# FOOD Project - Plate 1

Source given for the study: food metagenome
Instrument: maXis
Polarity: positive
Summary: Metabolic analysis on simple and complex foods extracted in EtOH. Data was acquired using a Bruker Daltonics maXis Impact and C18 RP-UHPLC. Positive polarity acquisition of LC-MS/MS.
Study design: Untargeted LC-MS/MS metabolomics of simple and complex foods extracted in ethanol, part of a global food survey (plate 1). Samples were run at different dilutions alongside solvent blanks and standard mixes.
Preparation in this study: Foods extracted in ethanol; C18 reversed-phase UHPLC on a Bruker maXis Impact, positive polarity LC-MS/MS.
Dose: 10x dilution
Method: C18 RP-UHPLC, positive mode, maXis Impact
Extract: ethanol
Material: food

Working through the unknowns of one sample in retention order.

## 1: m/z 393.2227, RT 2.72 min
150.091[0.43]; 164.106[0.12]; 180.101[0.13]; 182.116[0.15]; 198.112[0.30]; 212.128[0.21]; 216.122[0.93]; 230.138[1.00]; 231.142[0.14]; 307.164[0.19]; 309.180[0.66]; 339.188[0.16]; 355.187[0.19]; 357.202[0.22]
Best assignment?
Losses from the precursor: 2 H2O to 357.202, 3 H2O to 339.188. Assigned ions: 198.112 C10H16NO3+, 150.091 C9H12NO+. C17H33N2O8+; most likely C17H32N2O8 as [M+H]+. No structure assigned.

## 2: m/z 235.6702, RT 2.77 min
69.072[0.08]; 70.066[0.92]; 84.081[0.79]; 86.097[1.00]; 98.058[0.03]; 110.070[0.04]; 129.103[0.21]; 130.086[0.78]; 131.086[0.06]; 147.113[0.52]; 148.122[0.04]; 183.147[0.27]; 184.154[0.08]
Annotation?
Unknown.

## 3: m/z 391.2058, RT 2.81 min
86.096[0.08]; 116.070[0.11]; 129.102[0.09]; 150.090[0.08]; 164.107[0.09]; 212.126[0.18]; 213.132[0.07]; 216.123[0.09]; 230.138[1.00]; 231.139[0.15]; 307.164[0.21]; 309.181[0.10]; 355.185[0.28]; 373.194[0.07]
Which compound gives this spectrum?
Losses from the precursor: 2 H2O to 355.185. Small ions: 116.070 C5H10NO2+, 86.096 C5H12N+.

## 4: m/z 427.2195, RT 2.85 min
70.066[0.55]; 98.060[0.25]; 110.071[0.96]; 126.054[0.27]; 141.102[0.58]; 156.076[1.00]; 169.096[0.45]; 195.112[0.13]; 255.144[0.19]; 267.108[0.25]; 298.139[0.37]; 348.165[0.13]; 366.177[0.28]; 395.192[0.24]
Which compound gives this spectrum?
Losses from the precursor: CH4O to 395.192. Small ions: 70.066 C4H8N+. Possible markers: 70.066 (proline immonium).

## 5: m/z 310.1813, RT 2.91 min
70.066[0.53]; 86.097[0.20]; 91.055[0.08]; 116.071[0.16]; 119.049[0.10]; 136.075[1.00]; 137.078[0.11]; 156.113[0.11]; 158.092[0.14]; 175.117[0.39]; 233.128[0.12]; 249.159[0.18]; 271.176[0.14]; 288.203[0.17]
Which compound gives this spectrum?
Tentative composition C20H24NO2+. The call may need more than this one scan.

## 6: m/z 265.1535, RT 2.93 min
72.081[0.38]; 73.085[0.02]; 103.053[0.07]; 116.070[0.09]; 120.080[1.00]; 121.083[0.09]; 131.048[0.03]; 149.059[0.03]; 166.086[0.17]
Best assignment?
Small ions: 116.070 C5H10NO2+, 72.081 C4H10N+.

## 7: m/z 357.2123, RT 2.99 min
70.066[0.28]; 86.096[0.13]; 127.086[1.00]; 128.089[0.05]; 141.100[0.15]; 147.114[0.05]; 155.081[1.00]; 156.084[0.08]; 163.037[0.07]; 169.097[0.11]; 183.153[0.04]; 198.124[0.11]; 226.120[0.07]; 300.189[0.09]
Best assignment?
Tentative composition C16H29N4O5+.

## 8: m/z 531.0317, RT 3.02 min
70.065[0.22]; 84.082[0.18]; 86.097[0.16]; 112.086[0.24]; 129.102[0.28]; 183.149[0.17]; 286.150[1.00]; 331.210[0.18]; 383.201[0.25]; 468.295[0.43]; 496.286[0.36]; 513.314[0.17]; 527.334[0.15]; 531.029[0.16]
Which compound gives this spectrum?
Small ions: 86.097 C5H12N+, 84.082 C5H10N+, 70.065 C4H8N+. Possible markers: 86.097 (leucine or isoleucine immonium), 84.082 (lysine or pipecolate immonium), 70.065 (proline immonium).

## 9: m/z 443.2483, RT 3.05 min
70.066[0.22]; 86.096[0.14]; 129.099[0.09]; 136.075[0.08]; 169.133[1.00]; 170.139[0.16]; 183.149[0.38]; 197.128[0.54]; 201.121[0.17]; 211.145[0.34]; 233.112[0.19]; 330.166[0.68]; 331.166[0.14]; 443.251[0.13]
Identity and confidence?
Main product ions: 330.166 C14H24N3O6+, 197.128 C10H17N2O2+, 183.149 C10H19N2O+. C20H35N4O7+; most likely C20H34N4O7 as [M+H]+. No structure assigned.
Ranked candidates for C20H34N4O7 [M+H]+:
- CCC(C)C(N)C(=O)N1CCCC1C(=O)NC(C(=O)NC(CC(=O)O)C(=O)O)C(C)C (in silico) 8%
- CC(C)CC(N)C(=O)N1CCCC1C(=O)NC(C(=O)NC(CC(=O)O)C(=O)O)C(C)C (in silico) 5%
- something else 87%

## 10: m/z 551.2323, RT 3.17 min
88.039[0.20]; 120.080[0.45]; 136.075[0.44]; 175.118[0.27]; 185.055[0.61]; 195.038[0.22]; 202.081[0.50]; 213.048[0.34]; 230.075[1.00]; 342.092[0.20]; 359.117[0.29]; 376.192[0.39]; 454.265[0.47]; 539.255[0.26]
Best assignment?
Small ions: 88.039 C3H6NO2+.

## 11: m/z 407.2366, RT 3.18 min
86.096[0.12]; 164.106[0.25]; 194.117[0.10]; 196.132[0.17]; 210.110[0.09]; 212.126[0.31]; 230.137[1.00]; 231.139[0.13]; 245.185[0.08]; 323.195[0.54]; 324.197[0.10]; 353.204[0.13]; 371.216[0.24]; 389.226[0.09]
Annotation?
Losses from the precursor: 2 H2O to 371.216, 3 H2O to 353.204. Small ions: 86.096 C5H12N+.

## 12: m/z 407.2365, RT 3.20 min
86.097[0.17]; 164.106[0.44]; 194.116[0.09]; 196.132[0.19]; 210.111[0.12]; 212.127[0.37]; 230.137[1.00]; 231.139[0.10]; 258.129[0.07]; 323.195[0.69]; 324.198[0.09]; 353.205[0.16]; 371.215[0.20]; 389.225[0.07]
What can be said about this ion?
Losses from the precursor: 2 H2O to 371.215, 3 H2O to 353.205. Small ions: 86.097 C5H12N+. Possible markers: 86.097 (leucine or isoleucine immonium).

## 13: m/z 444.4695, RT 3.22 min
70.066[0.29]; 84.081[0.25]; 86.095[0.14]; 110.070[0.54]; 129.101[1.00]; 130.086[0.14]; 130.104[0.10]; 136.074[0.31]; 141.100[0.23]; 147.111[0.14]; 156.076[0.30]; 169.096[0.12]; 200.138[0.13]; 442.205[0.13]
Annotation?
Small ions: 84.081 C5H10N+, 70.066 C4H8N+. Possible markers: 84.081 (lysine or pipecolate immonium), 70.066 (proline immonium).

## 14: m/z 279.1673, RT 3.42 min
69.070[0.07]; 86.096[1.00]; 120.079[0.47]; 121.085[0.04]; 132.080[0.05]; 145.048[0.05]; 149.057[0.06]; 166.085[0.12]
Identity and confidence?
Small ions: 86.096 C5H12N+, 69.070 C5H9+. Possible markers: 86.096 (leucine or isoleucine immonium). Formula candidates: C10H23N4O5+ (100% of fragment height).

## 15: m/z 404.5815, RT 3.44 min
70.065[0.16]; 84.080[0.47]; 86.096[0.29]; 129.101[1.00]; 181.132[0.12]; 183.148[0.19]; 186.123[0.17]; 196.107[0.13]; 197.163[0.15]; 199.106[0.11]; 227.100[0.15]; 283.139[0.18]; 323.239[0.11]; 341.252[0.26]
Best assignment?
Small ions: 84.080 C5H10N+, 70.065 C4H8N+. Possible markers: 84.080 (lysine or pipecolate immonium), 70.065 (proline immonium).

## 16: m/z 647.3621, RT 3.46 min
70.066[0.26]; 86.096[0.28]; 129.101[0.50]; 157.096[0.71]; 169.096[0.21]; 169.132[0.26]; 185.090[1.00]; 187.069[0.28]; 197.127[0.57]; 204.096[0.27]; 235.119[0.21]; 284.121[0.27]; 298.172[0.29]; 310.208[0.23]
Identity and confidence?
Small ions: 86.096 C5H12N+, 70.066 C4H8N+. Possible markers: 86.096 (leucine or isoleucine immonium), 70.066 (proline immonium).

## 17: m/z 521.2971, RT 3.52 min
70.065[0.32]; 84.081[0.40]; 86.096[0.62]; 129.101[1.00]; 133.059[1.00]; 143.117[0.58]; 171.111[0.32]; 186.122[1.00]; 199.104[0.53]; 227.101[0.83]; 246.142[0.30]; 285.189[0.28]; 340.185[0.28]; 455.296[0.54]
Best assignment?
Small ions: 86.096 C5H12N+, 84.081 C5H10N+, 70.065 C4H8N+. Possible markers: 86.096 (leucine or isoleucine immonium), 84.081 (lysine or pipecolate immonium), 70.065 (proline immonium).

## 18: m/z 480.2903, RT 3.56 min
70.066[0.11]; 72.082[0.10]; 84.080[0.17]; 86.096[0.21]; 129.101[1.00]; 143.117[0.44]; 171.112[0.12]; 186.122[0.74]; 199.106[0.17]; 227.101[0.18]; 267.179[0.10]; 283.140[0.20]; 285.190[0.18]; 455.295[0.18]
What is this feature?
Small ions: 86.096 C5H12N+, 84.080 C5H10N+, 70.066 C4H8N+. Possible markers: 86.096 (leucine or isoleucine immonium), 84.080 (lysine or pipecolate immonium).

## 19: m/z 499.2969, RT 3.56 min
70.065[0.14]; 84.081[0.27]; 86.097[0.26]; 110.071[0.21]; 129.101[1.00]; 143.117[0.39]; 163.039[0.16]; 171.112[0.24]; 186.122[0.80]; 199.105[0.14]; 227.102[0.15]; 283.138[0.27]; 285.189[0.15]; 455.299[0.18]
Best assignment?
Small ions: 86.097 C5H12N+, 84.081 C5H10N+, 70.065 C4H8N+. Possible markers: 86.097 (leucine or isoleucine immonium), 84.081 (lysine or pipecolate immonium).

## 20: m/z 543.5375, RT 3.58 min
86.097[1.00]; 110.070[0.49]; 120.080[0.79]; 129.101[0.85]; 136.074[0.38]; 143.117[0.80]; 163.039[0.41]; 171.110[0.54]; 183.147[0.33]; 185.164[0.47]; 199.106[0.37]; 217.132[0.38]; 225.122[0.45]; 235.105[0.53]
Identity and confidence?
Small ions: 86.097 C5H12N+. Possible markers: 86.097 (leucine or isoleucine immonium).

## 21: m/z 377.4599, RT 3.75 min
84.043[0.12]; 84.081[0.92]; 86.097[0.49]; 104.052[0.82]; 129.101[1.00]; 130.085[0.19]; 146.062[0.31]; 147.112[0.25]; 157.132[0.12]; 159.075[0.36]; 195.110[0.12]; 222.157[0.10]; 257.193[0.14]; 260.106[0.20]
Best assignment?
Small ions: 86.097 C5H12N+, 84.081 C5H10N+. Possible markers: 86.097 (leucine or isoleucine immonium), 84.081 (lysine or pipecolate immonium).

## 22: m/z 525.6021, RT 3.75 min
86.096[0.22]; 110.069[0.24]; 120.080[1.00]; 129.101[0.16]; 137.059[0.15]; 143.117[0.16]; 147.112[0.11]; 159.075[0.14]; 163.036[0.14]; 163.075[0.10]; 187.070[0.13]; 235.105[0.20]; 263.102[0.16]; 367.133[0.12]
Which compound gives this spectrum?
Small ions: 86.096 C5H12N+. Possible markers: 86.096 (leucine or isoleucine immonium).

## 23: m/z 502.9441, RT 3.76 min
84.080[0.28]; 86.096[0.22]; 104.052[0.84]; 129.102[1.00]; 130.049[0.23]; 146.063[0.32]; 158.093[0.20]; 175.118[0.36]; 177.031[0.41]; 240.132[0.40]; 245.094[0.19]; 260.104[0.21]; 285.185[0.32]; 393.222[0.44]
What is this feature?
Small ions: 86.096 C5H12N+, 84.080 C5H10N+. Possible markers: 86.096 (leucine or isoleucine immonium), 84.080 (lysine or pipecolate immonium).

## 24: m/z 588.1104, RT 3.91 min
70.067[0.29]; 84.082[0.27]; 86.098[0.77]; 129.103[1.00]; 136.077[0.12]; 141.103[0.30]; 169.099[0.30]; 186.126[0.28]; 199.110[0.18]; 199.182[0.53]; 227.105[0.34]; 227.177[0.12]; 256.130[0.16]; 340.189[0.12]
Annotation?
Small ions: 136.077 C8H10NO+, 86.098 C5H12N+, 84.082 C5H10N+. Possible markers: 86.098 (leucine or isoleucine immonium), 84.082 (lysine or pipecolate immonium). Formula candidates: C18H27N3O17P+ (85% of fragment height).

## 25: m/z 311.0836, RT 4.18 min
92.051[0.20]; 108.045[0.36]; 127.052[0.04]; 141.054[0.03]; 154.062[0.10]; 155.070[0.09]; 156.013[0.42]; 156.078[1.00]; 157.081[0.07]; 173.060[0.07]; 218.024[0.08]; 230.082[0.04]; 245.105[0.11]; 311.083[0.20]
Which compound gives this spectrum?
Assigned ions: 156.078 C6H10N3O2+, 156.013 C6H6NO2S+, 108.045 C6H6NO+, 92.051 C6H6N+. Likely Sulfadimethoxine, COc1cc(NS(=O)(=O)c2ccc(N)cc2)nc(OC)n1 (C12H14N4O4S, [M+H]+). Class: Benzene and substituted derivatives.
Ranked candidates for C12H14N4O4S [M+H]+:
- Sulfadimethoxine, COc1cc(NS(=O)(=O)c2ccc(N)cc2)nc(OC)n1 79%
- sulphamoprine, COc1cc(OC)nc(NS(=O)(=O)c2ccc(N)cc2)n1 9%
- Sulfadoxine, COc1ncnc(NS(=O)(=O)c2ccc(N)cc2)c1OC 5%
- something else 7%

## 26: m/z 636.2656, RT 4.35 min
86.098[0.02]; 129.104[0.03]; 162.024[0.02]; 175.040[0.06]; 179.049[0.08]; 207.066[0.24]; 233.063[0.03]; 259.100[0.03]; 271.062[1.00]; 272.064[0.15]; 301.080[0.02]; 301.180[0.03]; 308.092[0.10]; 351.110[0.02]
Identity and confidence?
Formula candidates: C26H42N3O15+ (94% of fragment height).

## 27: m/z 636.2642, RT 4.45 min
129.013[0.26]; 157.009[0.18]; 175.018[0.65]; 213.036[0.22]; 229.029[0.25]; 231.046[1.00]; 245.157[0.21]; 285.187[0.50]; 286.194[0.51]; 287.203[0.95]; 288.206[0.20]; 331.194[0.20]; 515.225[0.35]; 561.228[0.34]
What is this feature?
Losses from the precursor: C2H5NO2 to 561.228. Formula candidates: C30H42N3O10S+ (100% of fragment height).

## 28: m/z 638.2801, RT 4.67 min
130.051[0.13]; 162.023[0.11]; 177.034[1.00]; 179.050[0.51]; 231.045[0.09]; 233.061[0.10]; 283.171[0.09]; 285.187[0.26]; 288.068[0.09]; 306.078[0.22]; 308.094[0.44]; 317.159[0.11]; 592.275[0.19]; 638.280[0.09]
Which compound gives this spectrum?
Losses from the precursor: CH2O2 to 592.275. Small ions: 130.051 C5H8NO3+. Formula candidates: C26H44N3O15+ (97% of fragment height).

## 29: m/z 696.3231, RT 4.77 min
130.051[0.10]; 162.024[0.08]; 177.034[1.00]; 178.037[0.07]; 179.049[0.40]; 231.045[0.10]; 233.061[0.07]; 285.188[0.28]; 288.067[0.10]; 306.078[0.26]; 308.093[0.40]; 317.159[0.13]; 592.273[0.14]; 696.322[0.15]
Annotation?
Fragment formulas: 162.024 C5H8NO3S+, 130.051 C5H8NO3+. C33H50N3O11S+; most likely C33H49N3O11S as [M+H]+. No structure assigned.
